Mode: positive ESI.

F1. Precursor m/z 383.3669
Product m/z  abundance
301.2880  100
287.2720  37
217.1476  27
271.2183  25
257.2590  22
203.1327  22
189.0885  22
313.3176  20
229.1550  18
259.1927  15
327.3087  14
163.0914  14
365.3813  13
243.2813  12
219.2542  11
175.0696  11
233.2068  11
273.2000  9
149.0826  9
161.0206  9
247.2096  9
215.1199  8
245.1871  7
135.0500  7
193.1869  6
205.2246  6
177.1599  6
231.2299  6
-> Ion formula probably C28H47+. Some main peaks are unassigned, so the spectrum may be mixed. RT = 74.0 min

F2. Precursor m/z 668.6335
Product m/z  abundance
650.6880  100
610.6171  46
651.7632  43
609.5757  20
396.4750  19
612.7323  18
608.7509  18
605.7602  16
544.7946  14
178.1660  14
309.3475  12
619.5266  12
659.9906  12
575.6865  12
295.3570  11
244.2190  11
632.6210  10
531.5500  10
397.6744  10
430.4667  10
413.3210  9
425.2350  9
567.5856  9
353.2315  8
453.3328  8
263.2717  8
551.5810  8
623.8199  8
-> Ion formula probably C45H82NO2+. This scan alone may not settle the call. RT = 73.9 min

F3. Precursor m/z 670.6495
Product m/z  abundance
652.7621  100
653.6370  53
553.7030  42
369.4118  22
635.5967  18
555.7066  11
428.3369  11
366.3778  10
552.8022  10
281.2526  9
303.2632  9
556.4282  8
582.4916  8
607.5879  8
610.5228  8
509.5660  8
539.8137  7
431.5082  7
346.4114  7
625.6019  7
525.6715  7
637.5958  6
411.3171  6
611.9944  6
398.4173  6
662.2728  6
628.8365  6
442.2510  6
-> Ion formula probably C45H84NO2+. Some main peaks are unassigned, so the spectrum may be mixed. RT = 74.4 min

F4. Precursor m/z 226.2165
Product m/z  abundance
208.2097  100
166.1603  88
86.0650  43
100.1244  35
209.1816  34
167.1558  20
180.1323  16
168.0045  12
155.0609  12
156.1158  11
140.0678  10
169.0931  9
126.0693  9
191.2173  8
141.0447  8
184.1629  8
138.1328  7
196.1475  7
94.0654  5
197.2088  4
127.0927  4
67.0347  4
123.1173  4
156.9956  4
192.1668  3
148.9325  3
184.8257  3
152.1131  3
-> Ion formula probably C14H28NO+. RT = 73.8 min

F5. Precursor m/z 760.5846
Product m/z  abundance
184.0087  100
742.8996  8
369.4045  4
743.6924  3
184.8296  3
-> The ion is C42H83NO8P+. RT = 74.1 min

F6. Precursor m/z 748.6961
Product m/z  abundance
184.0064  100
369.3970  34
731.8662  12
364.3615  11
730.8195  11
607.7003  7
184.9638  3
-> Ion formula probably C51H90NO2+. This scan alone may not settle the call. Some main peaks are unassigned, so the spectrum may be mixed. RT = 74.5 min

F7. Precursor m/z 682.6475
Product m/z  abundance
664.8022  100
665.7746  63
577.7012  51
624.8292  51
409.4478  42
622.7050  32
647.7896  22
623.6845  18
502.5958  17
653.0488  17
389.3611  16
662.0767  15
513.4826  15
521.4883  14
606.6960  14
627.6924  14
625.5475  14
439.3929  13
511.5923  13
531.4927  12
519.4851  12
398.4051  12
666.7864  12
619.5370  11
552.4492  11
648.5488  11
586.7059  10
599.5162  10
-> Reads as inorganic or metal-containing ion. (p = 0.65). RT = 74.0 min

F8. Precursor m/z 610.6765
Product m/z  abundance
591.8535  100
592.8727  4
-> Reads as inorganic or metal-containing ion. This scan alone may not settle the call. (p = 0.78). RT = 73.7 min

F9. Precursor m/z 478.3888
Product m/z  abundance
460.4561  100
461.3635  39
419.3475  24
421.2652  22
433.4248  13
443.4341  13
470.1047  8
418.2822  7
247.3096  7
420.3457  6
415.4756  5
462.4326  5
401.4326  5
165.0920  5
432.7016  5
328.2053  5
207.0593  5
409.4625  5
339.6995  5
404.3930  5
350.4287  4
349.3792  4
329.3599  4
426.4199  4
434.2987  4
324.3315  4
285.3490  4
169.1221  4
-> Ion formula probably C29H52NO4+. Some main peaks are unassigned, so the spectrum may be mixed. RT = 74.4 min

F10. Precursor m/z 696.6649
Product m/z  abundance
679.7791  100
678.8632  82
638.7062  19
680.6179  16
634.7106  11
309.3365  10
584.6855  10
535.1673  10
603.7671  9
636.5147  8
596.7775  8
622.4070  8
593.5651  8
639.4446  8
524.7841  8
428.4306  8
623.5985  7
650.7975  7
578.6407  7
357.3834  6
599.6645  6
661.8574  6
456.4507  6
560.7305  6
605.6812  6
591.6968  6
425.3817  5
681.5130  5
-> Ion formula probably C47H86NO2+. This scan alone may not settle the call. RT = 74.3 min

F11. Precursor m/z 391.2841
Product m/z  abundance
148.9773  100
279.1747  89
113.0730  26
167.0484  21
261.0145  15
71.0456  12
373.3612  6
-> Ion formula probably C24H39O4+. This scan alone may not settle the call. Some main peaks are unassigned, so the spectrum may be mixed. RT = 74.3 min

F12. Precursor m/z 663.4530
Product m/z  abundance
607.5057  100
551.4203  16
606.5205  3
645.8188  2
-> The ion is C42H64O4P+. This scan alone may not settle the call. Some main peaks are unassigned, so the spectrum may be mixed. RT = 73.8 min

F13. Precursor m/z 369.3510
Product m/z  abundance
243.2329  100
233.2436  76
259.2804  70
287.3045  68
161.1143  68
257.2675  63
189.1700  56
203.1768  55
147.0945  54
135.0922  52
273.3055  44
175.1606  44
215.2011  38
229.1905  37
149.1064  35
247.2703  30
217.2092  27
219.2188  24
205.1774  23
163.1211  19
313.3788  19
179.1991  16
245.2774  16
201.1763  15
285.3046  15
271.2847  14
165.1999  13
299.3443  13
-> The ion is C27H45+. This scan alone may not settle the call. Some main peaks are unassigned, so the spectrum may be mixed. RT = 73.6 min

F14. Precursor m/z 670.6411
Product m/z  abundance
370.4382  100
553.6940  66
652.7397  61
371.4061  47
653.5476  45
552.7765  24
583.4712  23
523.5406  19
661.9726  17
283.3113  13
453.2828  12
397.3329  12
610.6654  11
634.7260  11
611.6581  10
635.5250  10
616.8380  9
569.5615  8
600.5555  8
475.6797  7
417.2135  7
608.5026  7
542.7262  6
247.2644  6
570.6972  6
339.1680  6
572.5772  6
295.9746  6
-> Reads as inorganic or metal-containing ion. (p = 0.65). RT = 73.4 min

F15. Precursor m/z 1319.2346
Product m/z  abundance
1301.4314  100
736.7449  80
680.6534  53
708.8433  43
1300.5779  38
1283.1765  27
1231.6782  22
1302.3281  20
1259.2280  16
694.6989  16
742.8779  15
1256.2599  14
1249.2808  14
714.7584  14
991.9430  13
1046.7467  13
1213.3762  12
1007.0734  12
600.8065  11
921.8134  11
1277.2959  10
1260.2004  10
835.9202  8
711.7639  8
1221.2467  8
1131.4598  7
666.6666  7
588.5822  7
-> The ion is C90H160NO4+. This ion alone may not settle the call. Some main peaks are unassigned, so the spectrum may be mixed. RT = 73.4 min

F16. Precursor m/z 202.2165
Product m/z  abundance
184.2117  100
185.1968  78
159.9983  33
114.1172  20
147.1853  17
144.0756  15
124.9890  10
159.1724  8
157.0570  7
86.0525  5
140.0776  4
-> Ion formula probably C12H28NO+. Some main peaks are unassigned, so the spectrum may be mixed. RT = 73.8 min

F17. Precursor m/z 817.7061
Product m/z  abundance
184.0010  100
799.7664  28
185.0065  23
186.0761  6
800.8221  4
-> A weak lead: SM 42:1;O2, C47H95N2O6P, [M+H]+. The selected precursor is its M+2 isotope peak. (p = 0.54). RT = 74.4 min

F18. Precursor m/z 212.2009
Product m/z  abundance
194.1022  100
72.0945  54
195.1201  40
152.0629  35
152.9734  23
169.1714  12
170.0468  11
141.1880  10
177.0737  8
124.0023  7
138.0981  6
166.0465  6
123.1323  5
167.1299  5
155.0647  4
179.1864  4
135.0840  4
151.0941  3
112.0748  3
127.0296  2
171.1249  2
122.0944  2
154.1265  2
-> Ion formula probably C13H26NO+. Some main peaks are unassigned, so the spectrum may be mixed. RT = 73.8 min

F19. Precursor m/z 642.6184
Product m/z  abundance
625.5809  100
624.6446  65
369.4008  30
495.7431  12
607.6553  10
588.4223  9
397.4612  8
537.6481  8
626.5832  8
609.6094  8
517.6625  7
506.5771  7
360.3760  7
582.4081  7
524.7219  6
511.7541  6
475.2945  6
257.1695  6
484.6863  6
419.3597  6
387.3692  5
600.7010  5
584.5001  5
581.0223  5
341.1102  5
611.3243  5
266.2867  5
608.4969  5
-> Ion formula probably C43H80NO2+. RT = 73.5 min

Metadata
Source: Homo sapiens
MS platform: LTQ Orbitrap Velos
Time: 24 h
Material: primary lung fibroblasts
Treatment: mock infection (no virus)
Method: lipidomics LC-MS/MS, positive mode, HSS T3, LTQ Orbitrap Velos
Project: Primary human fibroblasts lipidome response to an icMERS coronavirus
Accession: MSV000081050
